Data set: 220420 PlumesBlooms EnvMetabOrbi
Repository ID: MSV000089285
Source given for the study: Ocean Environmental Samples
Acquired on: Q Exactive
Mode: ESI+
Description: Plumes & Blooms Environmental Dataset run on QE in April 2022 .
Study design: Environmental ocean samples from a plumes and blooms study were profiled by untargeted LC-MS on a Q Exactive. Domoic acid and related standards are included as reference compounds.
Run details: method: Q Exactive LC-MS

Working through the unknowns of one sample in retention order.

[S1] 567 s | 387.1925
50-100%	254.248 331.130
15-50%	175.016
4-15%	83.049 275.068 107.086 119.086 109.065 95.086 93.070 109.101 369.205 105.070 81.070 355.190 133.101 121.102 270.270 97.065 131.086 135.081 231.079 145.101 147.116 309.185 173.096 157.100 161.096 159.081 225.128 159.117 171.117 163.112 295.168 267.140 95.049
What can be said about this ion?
Losses from the precursor: C4H8 to 331.130. Ion formula probably C21H27N2O5+. A better scan would help confirm this.

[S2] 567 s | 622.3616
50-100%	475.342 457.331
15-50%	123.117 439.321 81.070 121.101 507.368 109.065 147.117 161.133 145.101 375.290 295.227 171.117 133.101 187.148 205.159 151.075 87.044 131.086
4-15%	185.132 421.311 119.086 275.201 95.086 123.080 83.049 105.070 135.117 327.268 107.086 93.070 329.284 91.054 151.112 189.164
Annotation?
Ion C30H56NO10S+, likely [M+NH4]+ of C30H52O10S; structure open. Confidence 0.82.

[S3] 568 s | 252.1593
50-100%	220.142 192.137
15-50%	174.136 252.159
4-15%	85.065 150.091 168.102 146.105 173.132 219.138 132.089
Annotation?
Losses from the precursor: C2H4O2 to 192.137. Composition C14H22NO3+; not identified further. A better scan would help confirm this. Much of the strong signal is not assigned to this ion.
